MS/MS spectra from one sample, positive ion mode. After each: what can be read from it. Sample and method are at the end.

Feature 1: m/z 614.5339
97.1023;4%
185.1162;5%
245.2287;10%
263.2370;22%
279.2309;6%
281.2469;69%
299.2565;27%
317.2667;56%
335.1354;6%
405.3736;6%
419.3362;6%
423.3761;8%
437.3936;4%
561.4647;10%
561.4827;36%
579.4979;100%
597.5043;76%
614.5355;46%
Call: Likely formula C36H68O6 ([M+NH4]+, ion C36H72NO6+). RT 2.7 min.
Assigned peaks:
614.5355: C36H72NO6+ (precursor)
579.4979: C36H67O5+ (H2O + NH3 lost)
419.3362: C23H47O6+ (C13H25N lost)
317.2667: C18H37O4+
299.2565: C18H35O3+
281.2469: C18H33O2+
279.2309: C18H31O2+
263.2370: C18H31O+
185.1162: C10H17O3+

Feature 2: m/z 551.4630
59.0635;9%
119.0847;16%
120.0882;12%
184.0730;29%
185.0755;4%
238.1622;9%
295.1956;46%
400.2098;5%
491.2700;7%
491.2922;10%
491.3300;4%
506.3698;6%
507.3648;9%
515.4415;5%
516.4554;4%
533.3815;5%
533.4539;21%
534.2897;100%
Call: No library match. No confident formula. Mass differences fit H2O to 533.4539. By mass alone: 119.0847 C9H11+. RT 2.3 min.

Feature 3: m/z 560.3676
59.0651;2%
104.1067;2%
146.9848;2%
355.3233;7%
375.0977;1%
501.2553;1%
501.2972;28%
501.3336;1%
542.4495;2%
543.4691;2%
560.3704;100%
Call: Ion formula probably C27H56NNaO7P+. Class: Glycerophospholipids. RT 2.9 min.
Assigned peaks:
560.3704: C27H56NNaO7P+ (precursor)
501.2972: C24H47NaO7P+ (C3H9N lost)
355.3233: C25H41N+•
146.9848: C4H4O4P+
104.1067: C5H14NO+

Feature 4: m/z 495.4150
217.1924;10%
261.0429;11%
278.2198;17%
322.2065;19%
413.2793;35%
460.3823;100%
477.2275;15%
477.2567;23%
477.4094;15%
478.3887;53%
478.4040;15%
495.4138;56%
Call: Ion formula probably C29H55N2O4+. RT 2.9 min.

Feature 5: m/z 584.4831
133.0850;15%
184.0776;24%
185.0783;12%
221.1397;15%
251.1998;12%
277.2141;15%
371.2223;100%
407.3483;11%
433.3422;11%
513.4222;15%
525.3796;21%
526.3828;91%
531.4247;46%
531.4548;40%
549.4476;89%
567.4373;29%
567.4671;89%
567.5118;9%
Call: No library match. No confident formula. Mass differences fit H2O + NH3 to 549.4476. RT 2.2 min.

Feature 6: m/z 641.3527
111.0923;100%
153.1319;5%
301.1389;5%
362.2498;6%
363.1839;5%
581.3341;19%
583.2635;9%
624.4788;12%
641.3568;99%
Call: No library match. No confident formula. Mass differences fit C2H4O2 to 581.3341. By mass alone: 111.0923 C6H11N2+. RT 2.2 min.

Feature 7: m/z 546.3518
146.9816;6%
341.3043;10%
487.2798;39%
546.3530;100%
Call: Likely the lipid LPC 18:0 (C26H54NO7P, [M+Na]+). RT 2.3 min.
Assigned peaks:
546.3530: C26H54NNaO7P+ (precursor)
487.2798: C23H45NaO7P+ (C3H9N lost)
341.3043: C21H41O3+
146.9816: C2H5NaO4P+

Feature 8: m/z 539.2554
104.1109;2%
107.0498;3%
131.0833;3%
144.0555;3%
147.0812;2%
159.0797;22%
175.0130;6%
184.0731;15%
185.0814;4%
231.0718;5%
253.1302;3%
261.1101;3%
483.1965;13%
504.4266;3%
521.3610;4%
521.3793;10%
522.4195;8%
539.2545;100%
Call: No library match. No confident formula. By mass alone: 144.0555 C8H6N3+, 107.0498 C7H7O+. RT 2.9 min.

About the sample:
Study design: Untargeted lipidomics compares hepatic lipid profiles of wild type and knockout mice fed a high fat diet for 10 weeks. Each sample pooled liver tissue from three mice of the same group.
Run type: pooled QC
Method: QTOF positive mode
Data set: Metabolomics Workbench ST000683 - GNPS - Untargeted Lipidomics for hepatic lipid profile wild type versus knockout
